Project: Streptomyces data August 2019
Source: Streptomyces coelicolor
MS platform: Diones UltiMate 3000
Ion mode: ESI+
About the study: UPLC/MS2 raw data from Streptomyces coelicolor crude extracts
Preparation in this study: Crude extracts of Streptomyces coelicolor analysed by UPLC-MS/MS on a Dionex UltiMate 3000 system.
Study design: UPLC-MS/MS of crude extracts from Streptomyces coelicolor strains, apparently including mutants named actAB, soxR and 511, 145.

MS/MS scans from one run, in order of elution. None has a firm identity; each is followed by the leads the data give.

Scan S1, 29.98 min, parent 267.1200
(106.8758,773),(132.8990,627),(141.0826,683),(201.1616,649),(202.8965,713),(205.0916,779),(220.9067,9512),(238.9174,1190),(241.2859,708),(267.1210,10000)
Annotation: Likely inorganic or metal-containing ion.

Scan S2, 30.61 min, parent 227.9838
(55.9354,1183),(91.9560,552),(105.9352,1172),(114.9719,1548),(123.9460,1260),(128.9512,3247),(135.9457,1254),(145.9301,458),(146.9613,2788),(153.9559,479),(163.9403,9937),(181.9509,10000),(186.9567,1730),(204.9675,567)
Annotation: Likely inorganic or metal-containing ion.

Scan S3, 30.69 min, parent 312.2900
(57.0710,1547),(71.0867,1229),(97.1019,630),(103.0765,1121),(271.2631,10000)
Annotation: Ion formula probably C19H38NO2+.

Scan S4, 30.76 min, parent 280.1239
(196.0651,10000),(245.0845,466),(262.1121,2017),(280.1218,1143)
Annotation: Ion formula probably C12H18N5OS+. This scan alone may not settle the call.

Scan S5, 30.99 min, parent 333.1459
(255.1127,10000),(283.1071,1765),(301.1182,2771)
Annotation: Ion formula C17H21N2O5+; adduct and structure open. This scan alone may not settle the call.

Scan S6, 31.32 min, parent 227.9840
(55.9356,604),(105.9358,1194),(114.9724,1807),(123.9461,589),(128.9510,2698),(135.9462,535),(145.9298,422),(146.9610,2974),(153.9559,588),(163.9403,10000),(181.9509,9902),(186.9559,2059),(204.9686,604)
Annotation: Likely inorganic or metal-containing ion.

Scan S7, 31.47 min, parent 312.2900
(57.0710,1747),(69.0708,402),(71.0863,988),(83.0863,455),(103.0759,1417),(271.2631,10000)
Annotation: By mass alone: 103.0759 C5H11O2+, 71.0863 C5H11+.

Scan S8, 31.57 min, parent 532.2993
(73.0293,10000) C3H5O2+,(89.0605,2747) C4H9O2+,(103.0702,550),(107.9159,662),(110.0106,513),(120.1238,559),(133.0865,1023) C6H13O3+,(174.9727,565) CH3O10+,(473.3837,651)
Annotation: Ion C22H46NO13+, likely [M+NH4]+ of C22H42O13; structure open.
Ranked candidates for C22H42O13 [M+NH4]+: O=C(O)CCOCCOCCOCCOCCOCCOCCOCCOCCOCCC(=O)O, p=0.18; O=COCCOCCOCCOCCOCCOCCOCCOCCOCCOCCOC=O (in silico), p=0.09; O=CC(=O)OCCOCCOCCOCCOCCOCCOCCOCCOCCOCCO (in silico), p=0.03; none of these, p=0.70

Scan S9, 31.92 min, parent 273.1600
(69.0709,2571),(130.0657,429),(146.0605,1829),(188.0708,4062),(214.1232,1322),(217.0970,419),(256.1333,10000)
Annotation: Ion formula probably C16H21N2O2+. This scan alone may not settle the call.

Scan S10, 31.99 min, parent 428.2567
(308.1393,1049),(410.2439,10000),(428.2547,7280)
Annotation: Ion formula probably C24H34N3O4+. This spectrum alone may not be enough to confirm it.

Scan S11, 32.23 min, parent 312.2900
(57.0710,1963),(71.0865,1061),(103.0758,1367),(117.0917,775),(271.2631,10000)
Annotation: By mass alone: 117.0917 C6H13O2+, 103.0758 C5H11O2+.

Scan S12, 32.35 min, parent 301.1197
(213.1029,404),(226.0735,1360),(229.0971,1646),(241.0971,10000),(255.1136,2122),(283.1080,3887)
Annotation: Ion formula probably C16H17N2O4+. This spectrum alone may not be enough to confirm it.

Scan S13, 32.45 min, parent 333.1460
(229.0984,1650) C13H13N2O2+,(241.0968,8472) C11H15NO5+•,(241.1185,411),(255.1133,1901) C15H15N2O2+ (C2H6O3 lost),(274.2081,442),(283.1076,10000),(283.1350,575),(301.1187,825),(310.0577,424)
Annotation: Ion formula probably C17H21N2O5+. This spectrum alone may not be enough to confirm it.

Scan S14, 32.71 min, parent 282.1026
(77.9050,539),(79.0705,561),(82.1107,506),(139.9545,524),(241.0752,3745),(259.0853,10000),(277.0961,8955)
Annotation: Likely metal adduct ion.

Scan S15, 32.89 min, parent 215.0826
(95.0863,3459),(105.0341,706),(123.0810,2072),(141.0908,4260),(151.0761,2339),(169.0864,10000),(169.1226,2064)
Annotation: By mass alone: 123.0810 C8H11O+, 95.0863 C7H11+.
